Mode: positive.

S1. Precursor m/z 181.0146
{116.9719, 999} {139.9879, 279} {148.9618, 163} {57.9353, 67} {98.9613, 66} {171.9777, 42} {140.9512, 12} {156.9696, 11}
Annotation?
Reads as inorganic or metal-containing ion. Confidence 0.80. Eluted at 7.7 min.

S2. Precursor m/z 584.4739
{89.0598, 999}[C4H9O2+] {133.0860, 541}[C6H13O3+] {371.2261, 192}[C16H35O9+] {177.1126, 106}[C8H17O4+] {554.4833, 22}
What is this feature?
[M+NH4]+ of C30H62O9; a weak lead is CCCCCCCCCCCCCCOCCOCCOCCOCCOCCOCCOCCOCCO or something close to it. Class: Organooxygen compounds. Confidence 0.60. Eluted at 7.7 min.
Structure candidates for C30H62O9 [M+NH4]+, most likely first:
- CCCCCCCCCCCCCCOCCOCCOCCOCCOCCOCCOCCOCCO, p=60%
- not listed, p=40%

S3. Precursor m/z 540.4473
{89.0599, 999} {133.0860, 633} {327.2021, 258}[C14H31O8+] {177.1118, 176} {349.3631, 27} {406.6625, 23}
Which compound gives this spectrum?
[M+NH4]+ of C28H58O8; a weak lead is CCCCCCCCCCCCCCOCCOCCOCCOCCOCCOCCOCCO or something close to it. Class: Organooxygen compounds. Confidence 0.61. Eluted at 7.7 min.
Structure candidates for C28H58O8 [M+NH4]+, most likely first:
- CCCCCCCCCCCCCCOCCOCCOCCOCCOCCOCCOCCO, p=61%
- not listed, p=39%

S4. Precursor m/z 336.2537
{336.2534, 999}[C20H34NO3+ (precursor)] {224.1284, 535}[C12H18NO3+ (C8H16 lost)] {92.0400, 26} {53.0644, 20}
Identity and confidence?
Likely formula C20H33NO3 ([M+H]+, ion C20H34NO3+). Confidence 0.72. Eluted at 7.8 min.

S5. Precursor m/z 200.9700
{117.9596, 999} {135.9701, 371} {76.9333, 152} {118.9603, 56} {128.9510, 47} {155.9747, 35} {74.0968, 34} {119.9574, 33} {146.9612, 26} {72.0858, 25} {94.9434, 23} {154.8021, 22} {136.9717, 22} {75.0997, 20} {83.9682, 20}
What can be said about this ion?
Reads as inorganic or metal-containing ion. Confidence 0.80. Eluted at 7.8 min.

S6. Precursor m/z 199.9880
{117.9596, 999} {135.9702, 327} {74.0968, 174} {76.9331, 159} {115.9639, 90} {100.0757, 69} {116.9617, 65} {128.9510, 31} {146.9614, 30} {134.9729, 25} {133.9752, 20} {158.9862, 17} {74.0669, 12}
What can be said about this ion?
Reads as inorganic or metal-containing ion. Confidence 0.80. Eluted at 7.8 min.

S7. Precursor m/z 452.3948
{89.0598, 999} {133.0859, 604} {239.1493, 535}[C10H23O6+] {177.1122, 124} {272.1721, 34} {254.9339, 30}
Identity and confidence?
Likely CCCCCCCCCCCCCCOCCOCCOCCOCCOCCO or a close isomer (C24H50O6, [M+NH4]+). Class: Organooxygen compounds. Confidence 0.74. Eluted at 7.8 min.
Structure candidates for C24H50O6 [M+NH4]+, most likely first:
- CCCCCCCCCCCCCCOCCOCCOCCOCCOCCO, p=74%
- not listed, p=26%

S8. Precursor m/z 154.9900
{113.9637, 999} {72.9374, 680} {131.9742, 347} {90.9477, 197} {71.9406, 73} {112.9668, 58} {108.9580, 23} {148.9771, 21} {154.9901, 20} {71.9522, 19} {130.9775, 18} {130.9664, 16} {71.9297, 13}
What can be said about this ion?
Reads as inorganic or metal-containing ion. Confidence 0.80. Eluted at 7.8 min.

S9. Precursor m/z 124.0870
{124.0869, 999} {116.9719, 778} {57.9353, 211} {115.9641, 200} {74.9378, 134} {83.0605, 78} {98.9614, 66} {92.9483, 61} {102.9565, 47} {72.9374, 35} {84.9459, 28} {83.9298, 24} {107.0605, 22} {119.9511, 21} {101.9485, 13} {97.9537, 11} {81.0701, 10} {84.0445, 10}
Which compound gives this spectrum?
Reads as inorganic or metal-containing ion. Confidence 0.80. Eluted at 7.8 min.

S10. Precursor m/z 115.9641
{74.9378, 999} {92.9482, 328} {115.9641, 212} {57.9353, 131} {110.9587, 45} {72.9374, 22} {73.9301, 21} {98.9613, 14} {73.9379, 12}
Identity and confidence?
Reads as inorganic or metal-containing ion. Confidence 0.80. Eluted at 7.8 min.

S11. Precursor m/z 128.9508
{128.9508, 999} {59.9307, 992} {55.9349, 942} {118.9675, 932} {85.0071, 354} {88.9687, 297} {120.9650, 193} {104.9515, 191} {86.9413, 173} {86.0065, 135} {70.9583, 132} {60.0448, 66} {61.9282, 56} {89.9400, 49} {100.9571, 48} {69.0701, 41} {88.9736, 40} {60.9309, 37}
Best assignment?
Reads as inorganic or metal-containing ion. Confidence 0.80. Eluted at 7.8 min.

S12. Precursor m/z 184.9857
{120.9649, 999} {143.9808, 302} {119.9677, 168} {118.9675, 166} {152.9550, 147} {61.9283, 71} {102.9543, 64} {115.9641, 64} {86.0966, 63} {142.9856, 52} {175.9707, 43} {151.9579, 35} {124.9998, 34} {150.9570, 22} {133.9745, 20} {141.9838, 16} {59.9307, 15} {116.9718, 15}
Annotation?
Reads as inorganic or metal-containing ion. Confidence 0.80. Eluted at 7.8 min.

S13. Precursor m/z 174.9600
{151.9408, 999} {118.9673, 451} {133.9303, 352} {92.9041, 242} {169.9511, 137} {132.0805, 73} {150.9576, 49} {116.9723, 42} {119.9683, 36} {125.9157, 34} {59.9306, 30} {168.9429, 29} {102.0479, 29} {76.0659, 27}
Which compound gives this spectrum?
Reads as inorganic or metal-containing ion. Confidence 0.80. Eluted at 7.9 min.

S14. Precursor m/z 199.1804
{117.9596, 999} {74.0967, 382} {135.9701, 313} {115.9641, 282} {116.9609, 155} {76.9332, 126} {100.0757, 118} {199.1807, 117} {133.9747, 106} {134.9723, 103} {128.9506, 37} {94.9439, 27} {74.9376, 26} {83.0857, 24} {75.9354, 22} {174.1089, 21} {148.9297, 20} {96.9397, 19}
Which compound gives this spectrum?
Likely formula C11H22N2O ([M+H]+, ion C11H23N2O+). Much of the strong signal is not assigned to this ion. Eluted at 7.9 min.

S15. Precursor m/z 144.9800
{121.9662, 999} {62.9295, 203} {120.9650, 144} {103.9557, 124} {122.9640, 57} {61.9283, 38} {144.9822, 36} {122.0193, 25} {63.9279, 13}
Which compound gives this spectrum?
Reads as inorganic or metal-containing ion. Confidence 0.80. Eluted at 7.9 min.

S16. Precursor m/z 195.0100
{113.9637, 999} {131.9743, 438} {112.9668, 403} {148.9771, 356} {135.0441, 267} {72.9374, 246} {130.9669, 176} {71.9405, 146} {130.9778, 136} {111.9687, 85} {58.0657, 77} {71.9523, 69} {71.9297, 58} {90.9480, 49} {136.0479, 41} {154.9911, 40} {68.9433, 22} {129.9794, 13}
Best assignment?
Reads as inorganic or metal-containing ion. Confidence 0.80. Eluted at 7.9 min.

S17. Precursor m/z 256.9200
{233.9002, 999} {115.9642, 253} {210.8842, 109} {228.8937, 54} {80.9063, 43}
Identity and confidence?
Reads as inorganic or metal-containing ion. Confidence 0.80. Eluted at 8.0 min.

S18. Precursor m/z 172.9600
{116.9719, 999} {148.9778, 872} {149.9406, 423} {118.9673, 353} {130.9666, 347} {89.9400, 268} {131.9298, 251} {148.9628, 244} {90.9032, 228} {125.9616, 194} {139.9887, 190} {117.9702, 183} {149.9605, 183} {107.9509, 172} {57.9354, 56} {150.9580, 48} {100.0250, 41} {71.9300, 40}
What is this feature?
Reads as inorganic or metal-containing ion. Confidence 0.80. Eluted at 8.0 min.

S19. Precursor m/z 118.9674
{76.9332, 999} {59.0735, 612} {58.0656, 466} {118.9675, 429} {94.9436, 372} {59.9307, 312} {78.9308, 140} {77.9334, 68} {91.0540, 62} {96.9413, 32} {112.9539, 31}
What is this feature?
Reads as inorganic or metal-containing ion. Confidence 0.80. Eluted at 8.0 min.

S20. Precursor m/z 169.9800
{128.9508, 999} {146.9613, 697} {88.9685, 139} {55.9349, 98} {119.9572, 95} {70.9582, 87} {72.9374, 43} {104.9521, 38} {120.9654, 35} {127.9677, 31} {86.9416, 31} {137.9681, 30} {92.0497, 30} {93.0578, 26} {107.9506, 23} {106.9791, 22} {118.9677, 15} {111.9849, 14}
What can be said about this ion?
Reads as inorganic or metal-containing ion. Confidence 0.80. Eluted at 8.0 min.

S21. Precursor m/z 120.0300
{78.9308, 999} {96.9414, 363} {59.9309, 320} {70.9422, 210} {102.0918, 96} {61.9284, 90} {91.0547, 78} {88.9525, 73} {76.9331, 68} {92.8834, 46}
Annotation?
Reads as inorganic or metal-containing ion. This scan alone may not settle the call. Confidence 0.78. Eluted at 8.1 min.

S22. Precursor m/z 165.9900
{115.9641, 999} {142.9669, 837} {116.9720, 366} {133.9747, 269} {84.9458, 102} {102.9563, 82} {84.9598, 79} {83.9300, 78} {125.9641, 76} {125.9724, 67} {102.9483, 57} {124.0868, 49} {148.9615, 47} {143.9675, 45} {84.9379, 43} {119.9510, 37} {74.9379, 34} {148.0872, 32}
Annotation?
Reads as inorganic or metal-containing ion. Confidence 0.80. Eluted at 8.1 min.

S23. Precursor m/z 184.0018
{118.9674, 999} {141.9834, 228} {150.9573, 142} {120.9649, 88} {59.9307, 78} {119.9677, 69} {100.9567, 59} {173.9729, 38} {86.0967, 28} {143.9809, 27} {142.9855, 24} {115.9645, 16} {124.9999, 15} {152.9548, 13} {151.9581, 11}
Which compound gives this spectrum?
Reads as inorganic or metal-containing ion. Confidence 0.80. Eluted at 8.2 min.

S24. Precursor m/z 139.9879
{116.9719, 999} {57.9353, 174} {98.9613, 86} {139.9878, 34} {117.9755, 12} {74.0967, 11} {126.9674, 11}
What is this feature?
Reads as inorganic or metal-containing ion. Confidence 0.80. Eluted at 8.2 min.

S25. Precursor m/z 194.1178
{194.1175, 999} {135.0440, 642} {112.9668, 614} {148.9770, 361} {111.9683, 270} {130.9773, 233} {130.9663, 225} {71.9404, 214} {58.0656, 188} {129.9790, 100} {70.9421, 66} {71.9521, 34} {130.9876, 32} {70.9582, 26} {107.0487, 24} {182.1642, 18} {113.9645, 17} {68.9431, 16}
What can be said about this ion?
Tentatively (4-carboxyphenyl)methyl-trimethylazanium, C[N+](C)(C)Cc1ccc(C(=O)O)cc1 (C11H16NO2, [M]+). Much of the strong signal is not assigned to this ion. Eluted at 8.2 min.

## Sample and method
Mass spectrometer: Q Exactive
Study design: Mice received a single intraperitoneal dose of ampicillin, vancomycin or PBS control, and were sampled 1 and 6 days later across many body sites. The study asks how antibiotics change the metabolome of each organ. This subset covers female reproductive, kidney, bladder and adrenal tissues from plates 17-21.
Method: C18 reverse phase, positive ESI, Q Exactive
Run type: blank
Project: ABX 3D Mouse Plates 17-21
